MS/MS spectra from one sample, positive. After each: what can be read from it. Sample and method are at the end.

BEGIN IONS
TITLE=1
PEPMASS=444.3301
86.066 39
86.097 175 C5H12N+
102.054 43 C4H8NO2+
107.062 39
118.088 46 C5H12NO2+
130.050 40 C5H8NO3+
132.102 999 C6H14NO2+
133.104 133
158.128 40
163.115 39
165.057 55
183.136 40
192.055 38
205.031 39
212.139 56
216.150 46
233.080 385
241.192 48
258.165 146
259.176 40
259.206 40
261.109 51
271.209 51
277.210 288
278.227 67
295.231 171
311.203 49
328.210 38
408.304 147
409.285 46
426.245 66
426.321 462 C24H44NO5+
427.330 124
428.262 41
442.283 67
442.323 62
END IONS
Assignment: Ion formula probably C24H46NO6+. RT = 4.2 min

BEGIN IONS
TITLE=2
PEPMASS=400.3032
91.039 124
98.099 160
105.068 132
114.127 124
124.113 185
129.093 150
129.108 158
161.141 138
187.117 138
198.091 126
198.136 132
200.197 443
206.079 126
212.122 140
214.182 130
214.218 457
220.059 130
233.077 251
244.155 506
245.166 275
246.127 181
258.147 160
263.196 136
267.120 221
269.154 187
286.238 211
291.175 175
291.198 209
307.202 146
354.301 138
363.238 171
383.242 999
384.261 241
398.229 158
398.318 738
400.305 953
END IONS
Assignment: Losses from the precursor: CH2O2 to 354.301. Small ions: 161.141 C6H17N4O+, 124.113 C8H14N+, 114.127 C7H16N+, 91.039 C3H7O3+. RT = 4.5 min

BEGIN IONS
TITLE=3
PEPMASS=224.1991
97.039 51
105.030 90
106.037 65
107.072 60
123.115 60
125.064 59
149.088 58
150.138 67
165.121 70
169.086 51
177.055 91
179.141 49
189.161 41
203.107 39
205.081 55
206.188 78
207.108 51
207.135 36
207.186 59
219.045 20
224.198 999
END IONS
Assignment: Losses from the precursor: H2O to 206.188, H2O + NH3 to 189.161, C2H7N to 179.141. RT = 5.0 min

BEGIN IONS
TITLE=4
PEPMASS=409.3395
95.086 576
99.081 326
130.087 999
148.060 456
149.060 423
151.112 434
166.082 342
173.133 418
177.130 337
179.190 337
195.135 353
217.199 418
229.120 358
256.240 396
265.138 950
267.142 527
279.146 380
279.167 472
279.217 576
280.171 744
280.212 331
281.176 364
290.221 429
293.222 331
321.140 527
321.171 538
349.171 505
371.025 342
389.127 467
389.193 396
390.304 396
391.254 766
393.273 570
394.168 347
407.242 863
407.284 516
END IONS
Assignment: Ion formula probably C24H45N2O3+. A better scan would help confirm this. RT = 5.6 min

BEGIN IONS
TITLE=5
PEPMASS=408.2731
81.074 93
95.087 127 C7H11+
100.072 79
102.056 124 C4H8NO2+
107.087 95 C8H11+
109.104 83
112.077 76 C6H10NO+
121.100 99 C9H13+
123.091 87
130.050 552 C5H8NO3+
148.061 999 C5H10NO4+
161.134 88 C12H17+
169.054 242
173.115 85 C9H17O3+
180.178 77
183.060 160
188.033 115 C10H6NO3+
225.113 118 C12H17O4+
229.142 137 C12H21O4+
241.101 77
245.223 169
255.119 150
257.135 84
261.220 324 C18H29O+
263.238 227 C18H31O+
269.141 82 C14H21O5+
281.132 83
310.197 82
325.162 83
337.270 101
355.287 171
363.270 88
391.178 83
393.266 270
406.284 101
408.275 468 precursor
END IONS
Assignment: Ion C23H38NO5+, likely [M+H]+ of C23H37NO5; structure open. RT = 5.9 min

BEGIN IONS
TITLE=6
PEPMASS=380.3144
100.075 999 C5H10NO+
101.068 57
101.076 62
118.023 24
118.088 94 C5H12NO2+
119.081 20
120.079 29
134.047 23
196.120 22
291.264 21
338.274 24
362.303 43 C23H40NO2+
378.272 116
378.327 84
380.312 629 precursor
END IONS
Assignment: Ion C23H42NO3+, likely [M+H]+ of C23H41NO3; structure open. RT = 6.7 min

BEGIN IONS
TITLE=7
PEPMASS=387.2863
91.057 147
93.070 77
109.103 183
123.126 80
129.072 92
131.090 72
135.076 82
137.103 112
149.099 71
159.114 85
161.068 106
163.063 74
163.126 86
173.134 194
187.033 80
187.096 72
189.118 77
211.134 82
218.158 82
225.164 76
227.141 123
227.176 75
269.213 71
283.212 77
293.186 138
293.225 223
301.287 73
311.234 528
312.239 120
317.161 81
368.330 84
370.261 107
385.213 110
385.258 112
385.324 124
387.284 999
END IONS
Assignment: Losses from the precursor: NH3 to 370.261, C3H2O3 to 301.287. RT = 7.4 min

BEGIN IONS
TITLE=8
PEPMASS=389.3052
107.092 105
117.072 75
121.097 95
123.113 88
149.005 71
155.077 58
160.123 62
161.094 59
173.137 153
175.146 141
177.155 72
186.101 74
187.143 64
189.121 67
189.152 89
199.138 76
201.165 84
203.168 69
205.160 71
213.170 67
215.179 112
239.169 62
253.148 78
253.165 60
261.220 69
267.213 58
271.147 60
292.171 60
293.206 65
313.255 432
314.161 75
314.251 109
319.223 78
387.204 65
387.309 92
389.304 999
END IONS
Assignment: Ion formula probably C25H41O3+. RT = 7.6 min

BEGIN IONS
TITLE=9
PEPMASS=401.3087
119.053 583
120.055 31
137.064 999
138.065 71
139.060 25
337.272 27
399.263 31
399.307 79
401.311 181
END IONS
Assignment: Candidate ion formulas, none certain: C23H45O3S+ (score 0.11, explains 50%). RT = 7.8 min

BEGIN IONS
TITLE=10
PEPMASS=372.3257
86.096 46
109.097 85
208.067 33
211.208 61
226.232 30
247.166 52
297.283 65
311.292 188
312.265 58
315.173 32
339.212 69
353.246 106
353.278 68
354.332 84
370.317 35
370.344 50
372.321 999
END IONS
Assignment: Ion formula probably C23H43NNaO+. Another ion of the same compound would help confirm this. RT = 7.9 min

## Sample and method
Organism or sample type: Homo sapiens
Mass spectrometer: maXis
Preparation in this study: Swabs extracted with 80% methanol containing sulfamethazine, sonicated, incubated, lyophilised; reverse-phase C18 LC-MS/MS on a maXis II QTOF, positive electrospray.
Material: skin swab
Clinical group: deceased
Extract: 80% methanol
Method: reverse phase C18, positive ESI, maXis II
Treatment: decomposition of donor body outdoors
Data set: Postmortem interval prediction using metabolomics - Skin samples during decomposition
